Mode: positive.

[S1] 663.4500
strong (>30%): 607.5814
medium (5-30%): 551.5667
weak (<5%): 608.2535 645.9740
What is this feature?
Composition C42H64O4P+; not identified further. A better scan would help confirm this. Much of the strong signal is not assigned to this ion. Retention 78.9 min.

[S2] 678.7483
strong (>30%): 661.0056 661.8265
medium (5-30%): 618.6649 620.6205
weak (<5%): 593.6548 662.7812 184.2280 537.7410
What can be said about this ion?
Reads as inorganic or metal-containing ion. A better scan would help confirm this. Retention 78.9 min.

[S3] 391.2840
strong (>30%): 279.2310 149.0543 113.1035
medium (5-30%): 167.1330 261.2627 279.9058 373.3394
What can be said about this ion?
Ion formula probably C24H39O4+. Much of the strong signal is not assigned to this ion. Retention 79.0 min.

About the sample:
Species: Homo sapiens
Acquired on: LTQ Orbitrap Velos
Sample: time: 48 h; method: lipidomics LC-MS/MS positive mode, HSS T3 column, LTQ Orbitrap Velos; treatment: mock infection; material: primary human airway epithelial cells
Project: Primary human airway epithelial cells lipidome response to an icMERS coronavirus MHAE003
Tags: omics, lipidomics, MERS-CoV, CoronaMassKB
